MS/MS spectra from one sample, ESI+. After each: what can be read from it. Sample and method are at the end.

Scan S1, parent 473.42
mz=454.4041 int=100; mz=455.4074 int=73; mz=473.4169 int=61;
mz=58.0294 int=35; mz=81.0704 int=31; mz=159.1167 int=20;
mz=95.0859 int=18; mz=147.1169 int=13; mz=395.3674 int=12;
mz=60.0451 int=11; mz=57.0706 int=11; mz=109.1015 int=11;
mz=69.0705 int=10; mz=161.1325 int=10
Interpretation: Small ions: 161.1325 C12H17+, 159.1167 C12H15+, 147.1169 C11H15+, 109.1015 C8H13+, 95.0859 C7H11+, 81.0704 C6H9+, 69.0705 C5H9+, 60.0451 C2H6NO+, 58.0294 C2H4NO+, 57.0706 C4H9+. Formula: undetermined. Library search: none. Elutes at 10.3 min.

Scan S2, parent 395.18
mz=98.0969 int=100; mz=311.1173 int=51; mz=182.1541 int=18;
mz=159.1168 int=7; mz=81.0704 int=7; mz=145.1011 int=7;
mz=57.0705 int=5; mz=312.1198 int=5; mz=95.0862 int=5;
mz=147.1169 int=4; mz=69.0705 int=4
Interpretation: Small ions: 159.1168 C12H15+, 145.1011 C11H13+, 98.0969 C6H12N+, 95.0862 C7H11+, 81.0704 C6H9+, 57.0705 C4H9+. Formula: undetermined. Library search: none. Elutes at 10.3 min.

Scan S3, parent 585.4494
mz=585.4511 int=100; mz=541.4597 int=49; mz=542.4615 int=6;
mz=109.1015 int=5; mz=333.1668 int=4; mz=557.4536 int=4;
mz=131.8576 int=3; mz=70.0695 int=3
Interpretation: Small ions: 109.1015 C8H13+. Formula: undetermined. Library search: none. Elutes at 10.5 min.

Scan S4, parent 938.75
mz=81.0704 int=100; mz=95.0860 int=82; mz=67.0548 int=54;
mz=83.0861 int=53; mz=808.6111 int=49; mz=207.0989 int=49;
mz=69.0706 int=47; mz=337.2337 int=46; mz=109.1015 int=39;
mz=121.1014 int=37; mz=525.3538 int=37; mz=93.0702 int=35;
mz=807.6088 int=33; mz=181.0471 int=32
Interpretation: Small ions: 109.1015 C8H13+, 95.0860 C7H11+, 93.0702 C7H9+, 83.0861 C6H11+, 81.0704 C6H9+, 69.0706 C5H9+, 67.0548 C5H7+. Formula: undetermined. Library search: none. Elutes at 10.8 min.

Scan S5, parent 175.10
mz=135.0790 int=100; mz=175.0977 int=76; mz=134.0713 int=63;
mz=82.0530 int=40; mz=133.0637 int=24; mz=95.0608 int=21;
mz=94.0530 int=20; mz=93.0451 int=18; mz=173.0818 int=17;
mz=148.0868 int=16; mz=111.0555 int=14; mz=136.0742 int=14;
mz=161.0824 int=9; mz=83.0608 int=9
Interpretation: Small ions: 161.0824 C8H9N4+, 95.0608 C5H7N2+, 93.0451 C5H5N2+, 83.0608 C4H7N2+. Formula: undetermined. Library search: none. Elutes at 10.9 min.

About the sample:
Organism or sample type: Euphorbiaceae
Instrument: Q-Exactive Plus
Preparation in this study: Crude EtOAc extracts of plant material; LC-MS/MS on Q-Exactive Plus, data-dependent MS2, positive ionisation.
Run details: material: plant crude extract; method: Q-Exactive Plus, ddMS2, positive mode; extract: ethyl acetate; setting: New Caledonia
Data set: New Caledonian Euphorbiaceae part2
